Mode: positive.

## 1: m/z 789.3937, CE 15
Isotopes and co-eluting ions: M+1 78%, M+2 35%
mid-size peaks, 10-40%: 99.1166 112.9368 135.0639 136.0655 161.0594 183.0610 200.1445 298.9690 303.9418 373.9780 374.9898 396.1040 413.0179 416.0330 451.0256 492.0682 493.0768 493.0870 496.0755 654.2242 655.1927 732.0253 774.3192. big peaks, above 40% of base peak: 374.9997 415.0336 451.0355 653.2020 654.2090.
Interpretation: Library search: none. No formula scored well. Retention 1639 s.

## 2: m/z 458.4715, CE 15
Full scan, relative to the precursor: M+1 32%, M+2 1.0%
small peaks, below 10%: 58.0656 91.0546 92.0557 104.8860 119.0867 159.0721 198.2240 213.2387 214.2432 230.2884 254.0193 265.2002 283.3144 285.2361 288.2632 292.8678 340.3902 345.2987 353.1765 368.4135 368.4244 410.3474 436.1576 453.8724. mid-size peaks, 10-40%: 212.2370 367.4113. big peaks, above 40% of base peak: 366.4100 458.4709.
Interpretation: Best ion formula, uncertain: C32H60N+. A better scan would help confirm this. Retention 1634 s.
Chance of each structure for C32H60N [M]+: 0.24 benzyl-didodecyl-methylazanium, CCCCCCCCCCCC[N+](C)(CCCCCCCCCCCC)Cc1ccccc1; 0.13 benzyl-dimethyl-tricosylazanium, CCCCCCCCCCCCCCCCCCCCCCC[N+](C)(C)Cc1ccccc1; 0.63 something else
Peak assignments: 58.0656 = C3H8N+; 91.0546 = C7H7+; 212.2370 = C14H30N+; 366.4100 = C25H52N+ loss of C7H8; 368.4244 = C25H54N+ loss of C7H6; 458.4709 = C32H60N+ precursor

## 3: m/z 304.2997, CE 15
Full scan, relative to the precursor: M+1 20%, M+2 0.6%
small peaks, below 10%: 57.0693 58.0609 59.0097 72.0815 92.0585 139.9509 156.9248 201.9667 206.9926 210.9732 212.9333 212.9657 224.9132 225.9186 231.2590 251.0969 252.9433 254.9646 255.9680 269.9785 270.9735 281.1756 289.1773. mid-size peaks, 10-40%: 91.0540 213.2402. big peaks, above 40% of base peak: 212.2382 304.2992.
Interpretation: [M]+ of C21H38N; probably Benzododecinium, CCCCCCCCCCCC[N+](C)(C)Cc1ccccc1 or a near isomer. Likely class: Benzene and substituted derivatives. A better scan would help confirm this. Retention 1628 s.
Chance of each structure for C21H38N [M]+: 0.90 Benzododecinium, CCCCCCCCCCCC[N+](C)(C)Cc1ccccc1; 0.10 something else
Peak assignments: 57.0693 = C4H9+; 72.0815 = C4H10N+; 91.0540 = C7H7+; 212.2382 = C14H30N+ loss of C7H8; 304.2992 = C21H38N+ precursor

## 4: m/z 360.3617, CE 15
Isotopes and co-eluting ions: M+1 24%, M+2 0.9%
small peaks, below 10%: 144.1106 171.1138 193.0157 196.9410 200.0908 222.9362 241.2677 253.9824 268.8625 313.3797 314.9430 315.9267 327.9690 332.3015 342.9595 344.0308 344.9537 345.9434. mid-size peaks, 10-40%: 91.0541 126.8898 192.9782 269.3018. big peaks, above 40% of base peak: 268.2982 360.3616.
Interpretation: [M]+ of C25H46N; probably Cetalkonium, CCCCCCCCCCCCCCCC[N+](C)(C)Cc1ccccc1 or a near isomer. Likely class: Benzene and substituted derivatives. A better scan would help confirm this. Retention 1633 s.
Chance of each structure: 0.36 Cetalkonium, CCCCCCCCCCCCCCCC[N+](C)(C)Cc1ccccc1 as [M]+; 0.03 N-benzyloctadecan-1-amine, CCCCCCCCCCCCCCCCCCNCc1ccccc1 as [M+H]+; 0.61 something else
Peak assignments: 91.0541 = C7H7+; 268.2982 = C18H38N+ loss of C7H8; 360.3616 = C25H46N+ precursor

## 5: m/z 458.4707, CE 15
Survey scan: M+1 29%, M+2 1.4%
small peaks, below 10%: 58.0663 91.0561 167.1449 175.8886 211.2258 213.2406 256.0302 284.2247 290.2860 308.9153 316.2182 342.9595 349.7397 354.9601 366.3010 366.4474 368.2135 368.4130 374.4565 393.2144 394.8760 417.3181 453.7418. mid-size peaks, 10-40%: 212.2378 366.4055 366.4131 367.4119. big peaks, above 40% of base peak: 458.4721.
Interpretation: [M]+ of C32H60N; a weak lead is benzyl-didodecyl-methylazanium, CCCCCCCCCCCC[N+](C)(CCCCCCCCCCCC)Cc1ccccc1 or something close to it. Likely class: Benzene and substituted derivatives. Retention 1645 s.
Chance of each structure for C32H60N [M]+: 0.61 benzyl-didodecyl-methylazanium, CCCCCCCCCCCC[N+](C)(CCCCCCCCCCCC)Cc1ccccc1; 0.39 something else
Peak assignments: 58.0663 = C3H8N+; 212.2378 = C14H30N+; 366.4055 = C25H52N+ loss of C7H8; 458.4721 = C32H60N+ precursor

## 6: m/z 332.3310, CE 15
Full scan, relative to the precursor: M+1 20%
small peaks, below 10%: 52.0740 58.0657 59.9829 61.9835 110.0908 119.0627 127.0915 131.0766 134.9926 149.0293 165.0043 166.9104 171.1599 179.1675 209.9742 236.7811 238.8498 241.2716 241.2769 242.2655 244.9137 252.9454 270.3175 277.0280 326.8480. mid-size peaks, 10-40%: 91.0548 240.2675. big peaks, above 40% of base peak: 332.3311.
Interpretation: [M]+ of C23H42N; probably Benzyl-dimethyl-tetradecylammonium, CCCCCCCCCCCCCC[N+](C)(C)Cc1ccccc1 or a near isomer. Likely class: Benzene and substituted derivatives. A better scan would help confirm this. Retention 1628 s.
Chance of each structure for C23H42N [M]+: 0.90 Benzyl-dimethyl-tetradecylammonium, CCCCCCCCCCCCCC[N+](C)(C)Cc1ccccc1; 0.10 something else
Peak assignments: 91.0548 = C7H7+; 240.2675 = C16H34N+ loss of C7H8; 332.3311 = C23H42N+ precursor

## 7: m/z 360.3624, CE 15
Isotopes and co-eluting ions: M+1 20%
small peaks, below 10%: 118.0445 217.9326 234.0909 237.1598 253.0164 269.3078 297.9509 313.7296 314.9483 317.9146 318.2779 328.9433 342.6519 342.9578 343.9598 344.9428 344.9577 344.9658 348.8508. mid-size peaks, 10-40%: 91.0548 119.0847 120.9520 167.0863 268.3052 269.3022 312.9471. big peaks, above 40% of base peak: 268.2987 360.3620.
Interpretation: [M]+ of C25H46N; a weak lead is Cetalkonium, CCCCCCCCCCCCCCCC[N+](C)(C)Cc1ccccc1 or something close to it. Retention 1652 s.

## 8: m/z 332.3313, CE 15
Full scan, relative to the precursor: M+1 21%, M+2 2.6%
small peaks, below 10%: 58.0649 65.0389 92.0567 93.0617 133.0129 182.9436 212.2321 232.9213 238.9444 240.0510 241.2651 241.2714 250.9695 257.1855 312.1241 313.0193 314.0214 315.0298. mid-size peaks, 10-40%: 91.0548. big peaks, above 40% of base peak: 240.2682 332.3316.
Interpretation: [M]+ of C23H42N; a weak lead is Benzyl-dimethyl-tetradecylammonium, CCCCCCCCCCCCCC[N+](C)(C)Cc1ccccc1 or something close to it. The call may need more than this one scan. Retention 1639 s.
Chance of each structure for C23H42N [M]+: 0.59 Benzyl-dimethyl-tetradecylammonium, CCCCCCCCCCCCCC[N+](C)(C)Cc1ccccc1; 0.41 something else
Peak assignments: 91.0548 = C7H7+; 240.2682 = C16H34N+ loss of C7H8; 332.3316 = C23H42N+ precursor

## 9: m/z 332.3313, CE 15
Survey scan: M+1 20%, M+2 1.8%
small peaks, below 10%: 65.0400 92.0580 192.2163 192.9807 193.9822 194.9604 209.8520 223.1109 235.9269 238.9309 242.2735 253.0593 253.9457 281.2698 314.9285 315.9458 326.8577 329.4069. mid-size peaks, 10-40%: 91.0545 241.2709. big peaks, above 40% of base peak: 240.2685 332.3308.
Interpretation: [M]+ of C23H42N; a weak lead is Benzyl-dimethyl-tetradecylammonium, CCCCCCCCCCCCCC[N+](C)(C)Cc1ccccc1 or something close to it. The call may need more than this one scan. Retention 1649 s.
Chance of each structure for C23H42N [M]+: 0.52 Benzyl-dimethyl-tetradecylammonium, CCCCCCCCCCCCCC[N+](C)(C)Cc1ccccc1; 0.48 something else
Peak assignments: 91.0545 = C7H7+; 240.2685 = C16H34N+ loss of C7H8; 332.3308 = C23H42N+ precursor

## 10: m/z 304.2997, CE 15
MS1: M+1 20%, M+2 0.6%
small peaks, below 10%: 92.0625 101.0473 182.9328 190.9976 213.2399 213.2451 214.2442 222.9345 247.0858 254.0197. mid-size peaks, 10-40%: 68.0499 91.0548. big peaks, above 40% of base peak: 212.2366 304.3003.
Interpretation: [M]+ of C21H38N; a weak lead is Benzododecinium, CCCCCCCCCCCC[N+](C)(C)Cc1ccccc1 or something close to it. Likely class: Benzene and substituted derivatives. Retention 1629 s.
Chance of each structure for C21H38N [M]+: 0.53 Benzododecinium, CCCCCCCCCCCC[N+](C)(C)Cc1ccccc1; 0.47 something else
Peak assignments: 68.0499 = C4H6N+; 91.0548 = C7H7+; 212.2366 = C14H30N+ loss of C7H8; 304.3003 = C21H38N+ precursor

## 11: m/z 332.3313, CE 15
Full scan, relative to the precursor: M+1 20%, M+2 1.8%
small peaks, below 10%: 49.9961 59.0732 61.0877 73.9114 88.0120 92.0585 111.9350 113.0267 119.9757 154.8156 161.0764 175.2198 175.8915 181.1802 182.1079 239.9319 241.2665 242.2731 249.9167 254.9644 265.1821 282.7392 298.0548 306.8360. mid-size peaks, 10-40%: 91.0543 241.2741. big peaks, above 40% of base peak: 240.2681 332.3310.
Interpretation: Best ion formula, uncertain: C23H42N+. The call may need more than this one scan. Retention 1648 s.
Chance of each structure for C23H42N [M]+: 0.50 Benzyl-dimethyl-tetradecylammonium, CCCCCCCCCCCCCC[N+](C)(C)Cc1ccccc1; 0.50 something else
Peak assignments: 91.0543 = C7H7+; 240.2681 = C16H34N+ loss of C7H8; 332.3310 = C23H42N+ precursor

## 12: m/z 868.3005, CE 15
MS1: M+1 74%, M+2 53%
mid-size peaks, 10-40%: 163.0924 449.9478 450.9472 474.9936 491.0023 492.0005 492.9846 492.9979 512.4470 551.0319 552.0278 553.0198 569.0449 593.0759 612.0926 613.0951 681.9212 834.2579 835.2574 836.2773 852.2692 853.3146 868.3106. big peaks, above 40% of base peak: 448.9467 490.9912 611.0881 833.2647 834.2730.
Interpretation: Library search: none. No formula scored well. Losses from the precursor: CH4O to 836.2773, H2O + NH3 to 833.2647. Retention 1651 s.

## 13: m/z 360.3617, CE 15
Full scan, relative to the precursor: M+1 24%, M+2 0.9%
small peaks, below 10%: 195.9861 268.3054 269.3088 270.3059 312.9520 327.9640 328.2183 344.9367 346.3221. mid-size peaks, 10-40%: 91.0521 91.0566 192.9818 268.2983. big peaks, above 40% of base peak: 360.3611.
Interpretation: [M]+ of C25H46N: Cetalkonium, CCCCCCCCCCCCCCCC[N+](C)(C)Cc1ccccc1, or an isomer much like it. Retention 1634 s.

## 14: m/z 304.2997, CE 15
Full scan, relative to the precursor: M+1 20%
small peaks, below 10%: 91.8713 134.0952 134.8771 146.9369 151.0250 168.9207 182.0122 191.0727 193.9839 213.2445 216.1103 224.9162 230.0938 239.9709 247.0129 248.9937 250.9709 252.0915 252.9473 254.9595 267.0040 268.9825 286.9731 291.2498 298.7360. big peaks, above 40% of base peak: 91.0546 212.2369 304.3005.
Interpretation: [M]+ of C21H38N; probably Benzododecinium, CCCCCCCCCCCC[N+](C)(C)Cc1ccccc1 or a near isomer. Likely class: Benzene and substituted derivatives. A better scan would help confirm this. Retention 1639 s.
Chance of each structure for C21H38N [M]+: 0.90 Benzododecinium, CCCCCCCCCCCC[N+](C)(C)Cc1ccccc1; 0.10 something else
Peak assignments: 91.0546 = C7H7+; 134.0952 = C9H12N+; 212.2369 = C14H30N+ loss of C7H8; 304.3005 = C21H38N+ precursor

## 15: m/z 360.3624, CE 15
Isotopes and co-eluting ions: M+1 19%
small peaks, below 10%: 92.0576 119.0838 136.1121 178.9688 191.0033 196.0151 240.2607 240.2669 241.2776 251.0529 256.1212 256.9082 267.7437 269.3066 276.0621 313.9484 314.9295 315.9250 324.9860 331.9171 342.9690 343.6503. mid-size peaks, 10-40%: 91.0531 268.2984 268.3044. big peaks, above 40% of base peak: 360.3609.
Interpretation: [M]+ of C25H46N; a weak lead is Cetalkonium, CCCCCCCCCCCCCCCC[N+](C)(C)Cc1ccccc1 or something close to it. Likely class: Benzene and substituted derivatives. Retention 1642 s.
Chance of each structure: 0.62 Cetalkonium, CCCCCCCCCCCCCCCC[N+](C)(C)Cc1ccccc1 as [M]+; 0.04 N-benzyloctadecan-1-amine, CCCCCCCCCCCCCCCCCCNCc1ccccc1 as [M+H]+; 0.34 something else
Peak assignments: 91.0531 = C7H7+; 119.0838 = C9H11+; 136.1121 = C9H14N+; 240.2669 = C16H34N+; 268.2984 = C18H38N+ loss of C7H8; 360.3609 = C25H46N+ precursor

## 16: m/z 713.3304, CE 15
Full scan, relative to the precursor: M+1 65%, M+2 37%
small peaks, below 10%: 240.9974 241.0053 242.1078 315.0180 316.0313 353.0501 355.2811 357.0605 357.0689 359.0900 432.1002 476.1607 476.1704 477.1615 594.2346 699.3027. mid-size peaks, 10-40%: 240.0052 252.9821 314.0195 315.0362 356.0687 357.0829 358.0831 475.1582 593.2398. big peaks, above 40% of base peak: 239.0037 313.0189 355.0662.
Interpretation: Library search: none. Candidate ion formulas, none certain: C35H54O13P+ 0.29. Retention 1631 s.

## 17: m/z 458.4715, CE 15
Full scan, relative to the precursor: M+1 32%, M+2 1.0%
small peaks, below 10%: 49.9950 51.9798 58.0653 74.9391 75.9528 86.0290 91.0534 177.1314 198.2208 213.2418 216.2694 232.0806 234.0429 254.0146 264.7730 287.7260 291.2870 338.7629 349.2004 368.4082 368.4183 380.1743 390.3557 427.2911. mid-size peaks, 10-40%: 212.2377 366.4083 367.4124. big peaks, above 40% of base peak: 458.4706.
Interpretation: Ion C32H60N+, likely [M]+ of C32H60N; structure open. Likely class: Benzene and substituted derivatives. Retention 1634 s.
Chance of each structure for C32H60N [M]+: 0.38 benzyl-didodecyl-methylazanium, CCCCCCCCCCCC[N+](C)(CCCCCCCCCCCC)Cc1ccccc1; 0.20 benzyl-dimethyl-tricosylazanium, CCCCCCCCCCCCCCCCCCCCCCC[N+](C)(C)Cc1ccccc1; 0.42 something else
Peak assignments: 198.2208 = C13H28N+; 212.2377 = C14H30N+; 366.4083 = C25H52N+ loss of C7H8; 458.4706 = C32H60N+ precursor

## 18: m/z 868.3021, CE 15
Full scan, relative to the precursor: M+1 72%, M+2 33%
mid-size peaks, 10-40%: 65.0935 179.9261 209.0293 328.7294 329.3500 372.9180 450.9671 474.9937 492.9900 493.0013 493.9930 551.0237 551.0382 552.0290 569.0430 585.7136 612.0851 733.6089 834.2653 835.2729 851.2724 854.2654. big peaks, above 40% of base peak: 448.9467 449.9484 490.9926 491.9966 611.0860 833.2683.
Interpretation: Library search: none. No formula scored well. Losses from the precursor: NH3 to 851.2724, H2O + NH3 to 833.2683. Retention 1640 s.

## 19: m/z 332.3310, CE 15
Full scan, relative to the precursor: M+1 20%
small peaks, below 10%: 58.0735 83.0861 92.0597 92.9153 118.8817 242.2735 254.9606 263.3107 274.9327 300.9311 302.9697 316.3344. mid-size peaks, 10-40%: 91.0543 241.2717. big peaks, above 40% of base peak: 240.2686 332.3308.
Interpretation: [M]+ of C23H42N; probably Benzyl-dimethyl-tetradecylammonium, CCCCCCCCCCCCCC[N+](C)(C)Cc1ccccc1 or a near isomer. Likely class: Benzene and substituted derivatives. A better scan would help confirm this. Retention 1628 s.
Chance of each structure for C23H42N [M]+: 0.90 Benzyl-dimethyl-tetradecylammonium, CCCCCCCCCCCCCC[N+](C)(C)Cc1ccccc1; 0.10 something else
Peak assignments: 91.0543 = C7H7+; 240.2686 = C16H34N+ loss of C7H8; 332.3308 = C23H42N+ precursor

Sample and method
Acquired on: Waters SYNAPT G2-S
